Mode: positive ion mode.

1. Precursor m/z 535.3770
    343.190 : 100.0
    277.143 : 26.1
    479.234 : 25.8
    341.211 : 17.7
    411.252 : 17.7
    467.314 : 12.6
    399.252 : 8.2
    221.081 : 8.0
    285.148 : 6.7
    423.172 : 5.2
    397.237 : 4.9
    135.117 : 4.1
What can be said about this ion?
Tentative composition C35H51O4+. Likely class: Prenol lipids. RT = 17.0 min.
Annotated peaks: 135.117 = C10H15+ | 221.081 = C12H13O4+ | 277.143 = C16H21O4+ | 285.148 = C18H21O3+ | 341.211 = C22H29O3+ | 343.190 = C21H27O4+ | 397.237 = C25H33O4+ | 399.252 = C25H35O4+ | 411.252 = C26H35O4+ | 467.314 = C30H43O4+ loss of C5H8

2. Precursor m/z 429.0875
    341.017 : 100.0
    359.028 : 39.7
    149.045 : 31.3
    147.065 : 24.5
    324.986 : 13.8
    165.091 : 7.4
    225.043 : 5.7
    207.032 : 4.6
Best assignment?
Reads as siloxane background ion. RT = 17.0 min

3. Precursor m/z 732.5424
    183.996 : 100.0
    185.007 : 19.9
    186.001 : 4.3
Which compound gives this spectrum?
Tentative composition C40H77NO8P+. What was isolated is the M+2 isotope of that ion. RT = 17.1 min

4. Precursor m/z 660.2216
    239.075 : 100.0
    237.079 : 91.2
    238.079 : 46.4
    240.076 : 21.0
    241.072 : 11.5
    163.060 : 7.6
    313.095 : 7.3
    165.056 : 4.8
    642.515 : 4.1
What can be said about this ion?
No confident formula. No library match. RT = 17.1 min

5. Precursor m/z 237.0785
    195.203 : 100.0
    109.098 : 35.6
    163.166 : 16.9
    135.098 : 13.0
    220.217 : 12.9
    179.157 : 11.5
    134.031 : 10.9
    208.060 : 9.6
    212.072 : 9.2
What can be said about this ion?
Tentative composition C12H14ClN2O+. This scan alone may not settle the call. Much of the strong signal is not assigned to this ion. RT = 17.1 min

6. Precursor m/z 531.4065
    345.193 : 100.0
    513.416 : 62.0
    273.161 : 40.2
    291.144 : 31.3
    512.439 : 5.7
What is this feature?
Tentative composition C30H59O5S+. This scan alone may not settle the call. Much of the strong signal is not assigned to this ion. RT = 17.2 min

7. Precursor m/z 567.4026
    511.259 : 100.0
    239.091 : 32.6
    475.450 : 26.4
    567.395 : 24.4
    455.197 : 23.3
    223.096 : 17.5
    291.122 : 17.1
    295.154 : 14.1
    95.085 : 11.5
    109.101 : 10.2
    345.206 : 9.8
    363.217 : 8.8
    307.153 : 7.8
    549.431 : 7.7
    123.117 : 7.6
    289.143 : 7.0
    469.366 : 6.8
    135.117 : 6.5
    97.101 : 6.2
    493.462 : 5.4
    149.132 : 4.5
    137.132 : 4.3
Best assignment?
Likely formula C36H54O5 ([M+H]+, ion C36H55O5+). RT = 17.2 min

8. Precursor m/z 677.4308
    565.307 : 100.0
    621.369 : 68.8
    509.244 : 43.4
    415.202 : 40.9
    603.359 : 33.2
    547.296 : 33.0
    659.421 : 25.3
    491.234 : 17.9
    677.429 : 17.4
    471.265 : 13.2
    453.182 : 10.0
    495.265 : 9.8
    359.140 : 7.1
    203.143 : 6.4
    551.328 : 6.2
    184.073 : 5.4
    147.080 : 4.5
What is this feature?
Tentative composition C42H62O5P+. RT = 17.3 min.
Annotated peaks: 147.080 = C10H11O+ | 203.143 = C14H19O+ | 359.140 = C20H24O4P+ | 415.202 = C24H32O4P+ | 453.182 = C26H30O5P+ | 471.265 = C28H40O4P+ | 491.234 = C30H36O4P+ | 495.265 = C30H40O4P+ | 509.244 = C30H38O5P+ | 547.296 = C34H44O4P+ | 551.328 = C34H48O4P+ | 565.307 = C34H46O5P+ | 603.359 = C38H52O4P+ loss of C4H10O | 621.369 = C38H54O5P+ loss of C4H8 | 659.421 = C42H60O4P+ loss of H2O | 677.429 = C42H62O5P+ precursor

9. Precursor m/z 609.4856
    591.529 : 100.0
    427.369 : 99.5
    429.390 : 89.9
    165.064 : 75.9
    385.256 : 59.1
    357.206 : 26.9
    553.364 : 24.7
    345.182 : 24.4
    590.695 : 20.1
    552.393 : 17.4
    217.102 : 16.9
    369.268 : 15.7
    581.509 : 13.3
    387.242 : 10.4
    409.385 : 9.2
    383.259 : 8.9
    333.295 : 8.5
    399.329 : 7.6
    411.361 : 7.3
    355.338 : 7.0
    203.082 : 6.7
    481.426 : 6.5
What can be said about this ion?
Tentative composition C40H65O4+. This scan alone may not settle the call. Much of the strong signal is not assigned to this ion. RT = 17.3 min

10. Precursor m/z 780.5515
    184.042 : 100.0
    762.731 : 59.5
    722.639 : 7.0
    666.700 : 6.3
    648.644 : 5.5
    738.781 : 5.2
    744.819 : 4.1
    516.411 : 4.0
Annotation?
Tentative composition C44H79NO8P+. RT = 17.3 min

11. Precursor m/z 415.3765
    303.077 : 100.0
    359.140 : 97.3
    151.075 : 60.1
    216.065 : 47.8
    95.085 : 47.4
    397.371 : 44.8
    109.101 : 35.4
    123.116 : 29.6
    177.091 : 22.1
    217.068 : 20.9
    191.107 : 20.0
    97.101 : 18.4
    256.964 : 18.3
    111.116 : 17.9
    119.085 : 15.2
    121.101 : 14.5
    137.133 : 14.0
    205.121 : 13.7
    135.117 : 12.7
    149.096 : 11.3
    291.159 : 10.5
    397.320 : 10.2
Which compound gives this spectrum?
Likely formula C25H50O4 ([M+H]+, ion C25H51O4+). RT = 17.3 min

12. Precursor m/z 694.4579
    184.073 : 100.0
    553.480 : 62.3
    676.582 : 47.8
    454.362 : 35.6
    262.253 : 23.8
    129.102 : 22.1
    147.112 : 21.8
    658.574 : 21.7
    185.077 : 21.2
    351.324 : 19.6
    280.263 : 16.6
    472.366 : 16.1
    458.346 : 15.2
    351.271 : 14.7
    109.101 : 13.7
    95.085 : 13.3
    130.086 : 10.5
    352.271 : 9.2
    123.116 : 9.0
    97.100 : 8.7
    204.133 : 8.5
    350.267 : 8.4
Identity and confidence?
Low-mass fragments fit 147.112 C6H15N2O2+, 130.086 C6H12NO2+, 123.116 C9H15+, 109.101 C8H13+, 97.100 C7H13+, 95.085 C7H11+. No confident formula. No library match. RT = 17.3 min

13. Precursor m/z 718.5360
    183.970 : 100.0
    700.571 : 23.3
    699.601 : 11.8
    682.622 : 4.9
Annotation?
Tentative composition C39H77NO8P+. This scan alone may not settle the call. Much of the strong signal is not assigned to this ion. RT = 17.4 min

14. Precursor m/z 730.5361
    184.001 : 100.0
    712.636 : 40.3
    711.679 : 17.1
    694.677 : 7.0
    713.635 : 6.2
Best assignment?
Tentative composition C40H77NO8P+. This scan alone may not settle the call. RT = 17.5 min

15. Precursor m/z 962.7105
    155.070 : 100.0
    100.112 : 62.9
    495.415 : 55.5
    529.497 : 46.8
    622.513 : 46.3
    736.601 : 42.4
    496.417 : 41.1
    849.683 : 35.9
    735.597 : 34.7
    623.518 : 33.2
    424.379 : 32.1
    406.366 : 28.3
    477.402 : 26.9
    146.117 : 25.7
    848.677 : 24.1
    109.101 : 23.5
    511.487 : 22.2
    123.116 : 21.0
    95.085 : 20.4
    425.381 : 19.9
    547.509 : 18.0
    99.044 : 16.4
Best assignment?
Low-mass fragments fit 155.070 C8H11O3+, 146.117 C7H16NO2+, 123.116 C9H15+, 109.101 C8H13+, 100.112 C6H14N+, 95.085 C7H11+. No confident formula. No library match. RT = 17.5 min

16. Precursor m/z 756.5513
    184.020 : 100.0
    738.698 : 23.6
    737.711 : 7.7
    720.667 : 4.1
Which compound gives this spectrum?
Composition C42H79NO8P+; not identified further. This scan alone may not settle the call. RT = 17.6 min

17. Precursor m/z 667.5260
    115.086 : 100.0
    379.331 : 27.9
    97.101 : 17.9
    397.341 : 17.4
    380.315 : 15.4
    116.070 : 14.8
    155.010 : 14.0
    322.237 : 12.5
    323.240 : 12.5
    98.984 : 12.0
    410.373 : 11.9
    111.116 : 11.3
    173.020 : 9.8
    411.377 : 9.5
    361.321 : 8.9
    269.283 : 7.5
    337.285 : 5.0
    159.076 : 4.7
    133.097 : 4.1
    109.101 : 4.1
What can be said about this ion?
Tentative composition C36H76O8P+. RT = 17.6 min

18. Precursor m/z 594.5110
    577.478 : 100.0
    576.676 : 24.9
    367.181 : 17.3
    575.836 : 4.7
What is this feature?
Reads as inorganic or metal-containing ion. This scan alone may not settle the call. RT = 17.6 min

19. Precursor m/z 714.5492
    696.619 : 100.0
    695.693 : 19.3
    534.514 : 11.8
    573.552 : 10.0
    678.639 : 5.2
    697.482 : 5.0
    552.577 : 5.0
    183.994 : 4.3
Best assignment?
Tentative composition C40H76NO9+. This scan alone may not settle the call. Much of the strong signal is not assigned to this ion. RT = 17.7 min

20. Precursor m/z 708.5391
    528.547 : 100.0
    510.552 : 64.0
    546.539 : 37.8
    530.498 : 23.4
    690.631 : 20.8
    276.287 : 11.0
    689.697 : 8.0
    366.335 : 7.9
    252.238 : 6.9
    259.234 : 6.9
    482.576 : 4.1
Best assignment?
Composition C41H74NO8+; not identified further. This scan alone may not settle the call. RT = 17.7 min

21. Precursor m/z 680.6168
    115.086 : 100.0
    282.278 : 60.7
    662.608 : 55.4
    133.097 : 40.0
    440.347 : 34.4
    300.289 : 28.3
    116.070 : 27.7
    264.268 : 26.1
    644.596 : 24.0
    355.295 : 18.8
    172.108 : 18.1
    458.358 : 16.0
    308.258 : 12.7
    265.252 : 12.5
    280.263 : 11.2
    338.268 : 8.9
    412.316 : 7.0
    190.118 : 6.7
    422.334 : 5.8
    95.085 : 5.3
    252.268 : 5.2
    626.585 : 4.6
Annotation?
Composition C42H82NO5+; not identified further. Likely class: Sphingolipids. RT = 17.7 min.
Annotated peaks: 95.085 = C7H11+ | 116.070 = C5H10NO2+ | 252.268 = C17H34N+ | 264.268 = C18H34N+ | 265.252 = C18H33O+ | 280.263 = C18H34NO+ | 282.278 = C18H36NO+ | 300.289 = C18H38NO2+ | 308.258 = C19H34NO2+ | 338.268 = C20H36NO3+ | 626.585 = C42H76NO2+ loss of 3 H2O | 644.596 = C42H78NO3+ loss of 2 H2O | 662.608 = C42H80NO4+ loss of H2O

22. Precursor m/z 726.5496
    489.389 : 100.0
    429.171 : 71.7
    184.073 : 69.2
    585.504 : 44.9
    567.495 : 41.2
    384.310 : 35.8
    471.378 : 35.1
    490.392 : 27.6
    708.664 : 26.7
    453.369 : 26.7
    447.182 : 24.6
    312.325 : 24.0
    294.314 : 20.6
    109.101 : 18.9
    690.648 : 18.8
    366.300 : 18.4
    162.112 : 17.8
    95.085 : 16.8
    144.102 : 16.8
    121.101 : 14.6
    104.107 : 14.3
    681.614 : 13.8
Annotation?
Low-mass fragments fit 162.112 C7H16NO3+, 144.102 C7H14NO2+, 121.101 C9H13+, 109.101 C8H13+, 104.107 C5H14NO+, 95.085 C7H11+. No confident formula. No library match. RT = 17.7 min

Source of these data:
Source given for the study: soil microbial community
MS platform: LTQ Orbitrap Velos Pro
Study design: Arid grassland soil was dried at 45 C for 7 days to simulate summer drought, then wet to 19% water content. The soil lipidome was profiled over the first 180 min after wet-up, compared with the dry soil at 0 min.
Run details: treatment: rewetting with water to 19% gravimetric water; method: LC-MS/MS positive mode, reversed-phase lipidomics; time: 10 min after wet-up; material: arid grassland soil
Title: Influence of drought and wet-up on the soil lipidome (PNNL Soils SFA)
Tags: soil lipidomics, drought, wet-up
